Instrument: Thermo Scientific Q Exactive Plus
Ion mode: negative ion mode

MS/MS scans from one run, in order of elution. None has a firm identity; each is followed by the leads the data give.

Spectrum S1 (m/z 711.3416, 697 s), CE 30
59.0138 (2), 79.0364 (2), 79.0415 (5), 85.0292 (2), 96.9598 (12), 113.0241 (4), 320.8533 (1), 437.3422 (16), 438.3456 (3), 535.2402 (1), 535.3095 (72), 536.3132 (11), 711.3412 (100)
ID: Mass differences fit C6H8O6 to 535.3095. Fragments with one fitting formula: 113.0241 C5H5O3-.

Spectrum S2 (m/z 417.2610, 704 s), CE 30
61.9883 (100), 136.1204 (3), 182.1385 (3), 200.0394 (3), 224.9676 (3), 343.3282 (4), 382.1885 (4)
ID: Ranked ion formulas (unconfirmed): C20H37N2O7- (score 0.29, explains 49%).

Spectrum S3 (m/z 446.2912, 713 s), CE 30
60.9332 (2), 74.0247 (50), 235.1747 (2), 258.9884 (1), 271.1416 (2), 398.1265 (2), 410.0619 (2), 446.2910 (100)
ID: Likely formula C26H41NO5 ([M-H]-, ion C26H40NO5-). Likely class: Steroids and steroid derivatives.
Chance of each structure for C26H41NO5 [M-H]-: 7-oxo-glycolithocholate, CC(CCC(=O)NCC(=O)O)C1CCC2C3C(=O)CC4CC(O)CCC4(C)C3CCC12C, p=0.22 | CC(CCC(=O)NCC(=O)O)C1CCC2C3CCC4CC(O)CCC4(C)C3CC(=O)C12C (in silico), p=0.04 | none of these, p=0.74
Peak assignments: 446.2910: precursor | 74.0247: C2H4NO2-

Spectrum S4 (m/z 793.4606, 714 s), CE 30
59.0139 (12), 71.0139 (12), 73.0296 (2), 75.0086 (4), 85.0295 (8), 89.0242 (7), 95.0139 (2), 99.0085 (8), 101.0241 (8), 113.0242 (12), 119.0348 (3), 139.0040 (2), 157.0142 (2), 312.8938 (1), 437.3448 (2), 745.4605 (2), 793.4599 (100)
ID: Fragments with one fitting formula: 157.0142 C6H5O5-, 113.0242 C5H5O3-, 101.0241 C4H5O3-, 99.0085 C4H3O3-, 95.0139 C5H3O2-, 89.0242 C3H5O3-, 85.0295 C4H5O2-, 75.0086 C2H3O3-, 73.0296 C3H5O2-, 71.0139 C3H3O2-, 59.0139 C2H3O2-. Possible markers: 113.0242 (hexuronic acid or hexose fragment), 89.0242 (lactate).

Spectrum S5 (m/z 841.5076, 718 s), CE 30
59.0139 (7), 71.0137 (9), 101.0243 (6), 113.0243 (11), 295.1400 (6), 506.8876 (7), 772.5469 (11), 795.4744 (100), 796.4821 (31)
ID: Best ion formula, uncertain: C43H73N2O14-. A better scan would help confirm this.
Peak assignments: 796.4821: C42H70NO13- loss of CH3NO | 795.4744: C42H69NO13-• | 295.1400: C12H23O8- | 113.0243: C5H5O3- | 101.0243: C4H5O3- | 71.0137: C3H3O2- | 59.0139: C2H3O2-

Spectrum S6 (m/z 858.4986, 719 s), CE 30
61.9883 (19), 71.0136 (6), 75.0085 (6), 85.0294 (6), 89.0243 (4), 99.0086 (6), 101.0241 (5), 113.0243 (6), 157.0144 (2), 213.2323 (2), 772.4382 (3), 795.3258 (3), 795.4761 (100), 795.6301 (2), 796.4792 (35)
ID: Fragments with one fitting formula: 113.0243 C5H5O3-, 99.0086 C4H3O3-, 85.0294 C4H5O2-, 75.0085 C2H3O3-, 71.0136 C3H3O2-.

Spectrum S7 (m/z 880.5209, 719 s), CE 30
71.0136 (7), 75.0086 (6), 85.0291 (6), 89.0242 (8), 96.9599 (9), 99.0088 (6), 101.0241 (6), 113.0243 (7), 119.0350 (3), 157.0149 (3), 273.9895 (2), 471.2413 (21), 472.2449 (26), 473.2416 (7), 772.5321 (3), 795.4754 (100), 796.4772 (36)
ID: Fragments with one fitting formula: 113.0243 C5H5O3-, 101.0241 C4H5O3-, 99.0088 C4H3O3-, 89.0242 C3H5O3-, 85.0291 C4H5O2-, 75.0086 C2H3O3-, 71.0136 C3H3O2-.

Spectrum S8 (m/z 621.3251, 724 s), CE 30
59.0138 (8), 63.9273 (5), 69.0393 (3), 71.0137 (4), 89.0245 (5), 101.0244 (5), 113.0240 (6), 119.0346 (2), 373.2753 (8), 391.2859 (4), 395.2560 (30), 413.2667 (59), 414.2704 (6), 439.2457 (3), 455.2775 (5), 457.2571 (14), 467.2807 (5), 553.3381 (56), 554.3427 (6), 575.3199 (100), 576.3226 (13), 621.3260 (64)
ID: Best ion formula, uncertain: C31H50NaO11-. Another ion of the same compound would help confirm this.
Peak assignments: 621.3260: precursor | 575.3199: C30H48NaO9- loss of CH2O2 | 553.3381: C30H49O9- loss of CHNaO2 | 467.2807: C29H39O5- | 457.2571: C25H38NaO6- | 455.2775: C26H40NaO5- | 413.2667: C24H38NaO4- | 395.2560: C24H36NaO3- | 391.2859: C24H39O4- | 373.2753: C24H37O3- | 113.0240: C5H5O3- | 101.0244: C4H5O3- | 89.0245: C3H5O3- | 71.0137: C3H3O2- | 59.0138: C2H3O2-

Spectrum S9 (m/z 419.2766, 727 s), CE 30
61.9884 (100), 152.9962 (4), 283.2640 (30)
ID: Best ion formula, uncertain: C20H39N2O7-. A better scan would help confirm this.
Peak assignments: 283.2640: C18H35O2-

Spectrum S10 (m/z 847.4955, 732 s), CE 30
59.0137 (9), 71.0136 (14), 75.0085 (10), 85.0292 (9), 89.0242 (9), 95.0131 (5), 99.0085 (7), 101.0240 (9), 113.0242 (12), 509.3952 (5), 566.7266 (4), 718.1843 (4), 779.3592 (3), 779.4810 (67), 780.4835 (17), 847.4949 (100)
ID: Fragments with one fitting formula: 113.0242 C5H5O3-, 101.0240 C4H5O3-, 99.0085 C4H3O3-, 89.0242 C3H5O3-, 85.0292 C4H5O2-, 75.0085 C2H3O3-, 71.0136 C3H3O2-, 59.0137 C2H3O2-. Possible markers: 113.0242 (hexuronic acid or hexose fragment).

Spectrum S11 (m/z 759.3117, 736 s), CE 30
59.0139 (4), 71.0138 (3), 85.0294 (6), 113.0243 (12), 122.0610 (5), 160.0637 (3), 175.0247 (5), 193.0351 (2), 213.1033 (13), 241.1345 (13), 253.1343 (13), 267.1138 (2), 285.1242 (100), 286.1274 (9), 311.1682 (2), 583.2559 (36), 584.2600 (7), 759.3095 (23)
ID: Fragments with one fitting formula: 122.0610 C7H8NO-, 113.0243 C5H5O3-, 85.0294 C4H5O2-.

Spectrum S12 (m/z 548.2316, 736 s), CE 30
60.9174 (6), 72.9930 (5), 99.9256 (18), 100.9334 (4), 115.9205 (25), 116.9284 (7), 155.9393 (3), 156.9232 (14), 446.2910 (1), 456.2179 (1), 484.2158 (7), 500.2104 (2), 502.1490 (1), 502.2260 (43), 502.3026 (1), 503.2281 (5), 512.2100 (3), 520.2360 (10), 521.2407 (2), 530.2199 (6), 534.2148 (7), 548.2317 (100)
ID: Mass differences fit H2O to 530.2199, CO to 520.2360, CH2O2 to 502.2260, CH2O2 + H2O to 484.2158. Fragments with one fitting formula: 72.9930 C2HO3-.

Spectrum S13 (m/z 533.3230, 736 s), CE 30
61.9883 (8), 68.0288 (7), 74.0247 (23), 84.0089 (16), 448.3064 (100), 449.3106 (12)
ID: Fragments with one fitting formula: 84.0089 C3H2NO2-, 74.0247 C2H4NO2-. Possible markers: 74.0247 (glycinate).

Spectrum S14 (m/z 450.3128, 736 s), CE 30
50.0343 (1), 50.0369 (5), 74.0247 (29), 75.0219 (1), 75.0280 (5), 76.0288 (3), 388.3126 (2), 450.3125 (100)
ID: Best ion formula, uncertain: C26H42NO5-. The selected precursor is its M+2 isotope peak.

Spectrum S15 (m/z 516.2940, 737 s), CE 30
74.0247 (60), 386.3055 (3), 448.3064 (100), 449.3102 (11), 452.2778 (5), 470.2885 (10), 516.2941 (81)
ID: Best ion formula, uncertain: C27H43NNaO7-. Another ion of the same compound would help confirm this.
Peak assignments: 516.2941: precursor | 470.2885: C26H41NNaO5- loss of CH2O2 | 452.2778: C26H39NNaO4- loss of CH2O2 + H2O | 448.3064: C26H42NO5- loss of CHNaO2 | 74.0247: C2H4NO2-

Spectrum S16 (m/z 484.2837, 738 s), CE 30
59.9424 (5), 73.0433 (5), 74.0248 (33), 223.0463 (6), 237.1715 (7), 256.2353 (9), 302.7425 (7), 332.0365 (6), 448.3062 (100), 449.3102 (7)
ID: [M+Cl]- of C26H43NO5; a weak lead is Glycoursodeoxycholic acid, CC(CCC(=O)NCC(=O)O)C1CCC2C3C(O)CC4CC(O)CCC4(C)C3CCC12C or something close to it. Likely class: Steroids and steroid derivatives.
Chance of each structure for C26H43NO5 [M+Cl]-: glycodeoxycholic acid, CC(CCC(=O)NCC(=O)O)C1CCC2C3CCC4CC(O)CCC4(C)C3CC(O)C12C, p=0.30 | Glycoursodeoxycholic acid, CC(CCC(=O)NCC(=O)O)C1CCC2C3C(O)CC4CC(O)CCC4(C)C3CCC12C, p=0.14 | Glycohyodeoxycholic acid, CC(CCC(=O)NCC(=O)O)C1CCC2C3CC(O)C4CC(O)CCC4(C)C3CCC12C, p=0.03 | none of these, p=0.53
Peak assignments: 448.3062: C26H42NO5- loss of HCl | 237.1715: C11H25O5- | 74.0248: C2H4NO2-

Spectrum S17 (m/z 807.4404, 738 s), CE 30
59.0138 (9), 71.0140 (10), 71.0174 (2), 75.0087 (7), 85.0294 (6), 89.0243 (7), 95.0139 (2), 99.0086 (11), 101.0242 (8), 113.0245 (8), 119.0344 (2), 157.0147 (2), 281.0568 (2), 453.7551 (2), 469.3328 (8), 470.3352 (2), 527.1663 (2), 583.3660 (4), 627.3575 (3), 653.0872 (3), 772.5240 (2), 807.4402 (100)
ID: Best ion formula, uncertain: C39H67O17-.
Peak assignments: 807.4402: precursor | 627.3575: C29H55O14- | 157.0147: C6H5O5- | 119.0344: C4H7O4- | 113.0245: C5H5O3- | 101.0242: C4H5O3- | 99.0086: C4H3O3- | 95.0139: C5H3O2- | 89.0243: C3H5O3- | 85.0294: C4H5O2- | 75.0087: C2H3O3- | 71.0140: C3H3O2- | 59.0138: C2H3O2-

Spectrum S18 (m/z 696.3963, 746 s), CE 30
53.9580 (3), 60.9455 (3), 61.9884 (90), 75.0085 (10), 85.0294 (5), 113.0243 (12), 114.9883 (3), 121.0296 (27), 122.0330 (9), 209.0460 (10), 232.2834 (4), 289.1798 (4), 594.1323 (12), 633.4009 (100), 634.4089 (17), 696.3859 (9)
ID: Ranked ion formulas (unconfirmed): C36H58NO12- (score 0.82, explains 75%). If C36H58NO12-: fragment formulas: 209.0460 C10H9O5-, 121.0296 C7H5O2-, 113.0243 C5H5O3-, 85.0294 C4H5O2-, 75.0085 C2H3O3-.

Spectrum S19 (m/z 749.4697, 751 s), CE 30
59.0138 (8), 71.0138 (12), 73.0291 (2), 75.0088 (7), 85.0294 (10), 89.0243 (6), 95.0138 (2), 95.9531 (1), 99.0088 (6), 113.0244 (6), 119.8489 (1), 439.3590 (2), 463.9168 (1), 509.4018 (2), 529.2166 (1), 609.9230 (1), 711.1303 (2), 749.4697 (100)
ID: Ranked ion formulas (unconfirmed): C42H71O7P2- (score 0.76, explains 81%); C51H61N2O3- (score 0.10, explains 78%). Top candidate: [M-H]- of C42H72O7P2. If C42H71O7P2-: fragment formulas: 509.4018 C34H53O3-, 439.3590 C30H47O2-, 113.0244 C5H5O3-, 99.0088 C4H3O3-, 95.0138 C5H3O2-, 89.0243 C3H5O3-, 85.0294 C4H5O2-, 75.0088 C2H3O3-, 73.0291 C3H5O2-, 71.0138 C3H3O2-, 59.0138 C2H3O2-.

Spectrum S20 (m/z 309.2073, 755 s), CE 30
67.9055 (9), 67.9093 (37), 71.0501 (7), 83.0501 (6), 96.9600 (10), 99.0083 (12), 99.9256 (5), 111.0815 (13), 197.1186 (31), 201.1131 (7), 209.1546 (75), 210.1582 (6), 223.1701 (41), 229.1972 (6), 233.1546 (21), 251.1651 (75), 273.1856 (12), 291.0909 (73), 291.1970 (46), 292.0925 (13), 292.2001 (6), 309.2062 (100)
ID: Likely formula C18H30O4 ([M-H]-, ion C18H29O4-).
Chance of each structure for C18H30O4 [M-H]-: 16-L1-PhytoP, CCC(O)C=CC1C(=O)CCC1CCCCCCCC(=O)O, p=0.04 | CCC(O)C1CC2OC2C1C=CCCCCCCCC(=O)O, p=0.04 | none of these, p=0.92
Peak assignments: 309.2062: precursor | 291.1970: C18H27O3- loss of H2O | 273.1856: C18H25O2- loss of 2 H2O | 251.1651: C15H23O3- loss of C3H6O | 233.1546: C15H21O2- loss of C3H8O2 | 223.1701: C14H23O2- loss of C4H6O2 | 209.1546: C13H21O2- | 201.1131: C10H17O4- | 197.1186: C11H17O3- | 111.0815: C7H11O- | 99.0083: C4H3O3- | 83.0501: C5H7O- | 71.0501: C4H7O-

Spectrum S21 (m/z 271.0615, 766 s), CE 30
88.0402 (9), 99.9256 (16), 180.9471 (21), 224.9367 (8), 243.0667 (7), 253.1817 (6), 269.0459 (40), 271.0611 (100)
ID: Likely formula C15H12O5 ([M-H]-, ion C15H11O5-).

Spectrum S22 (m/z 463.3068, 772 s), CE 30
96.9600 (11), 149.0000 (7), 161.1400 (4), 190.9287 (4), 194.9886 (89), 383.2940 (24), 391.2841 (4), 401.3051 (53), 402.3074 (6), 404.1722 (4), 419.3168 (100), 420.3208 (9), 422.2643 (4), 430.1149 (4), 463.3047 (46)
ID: Likely formula C27H44O6 ([M-H]-, ion C27H43O6-). Likely class: Steroids and steroid derivatives.
Peak assignments: 463.3047: precursor | 419.3168: C26H43O4- loss of CO2 | 401.3051: C26H41O3- loss of CH2O3 | 391.2841: C24H39O4- loss of C3H4O2 | 383.2940: C26H39O2- loss of CH4O4
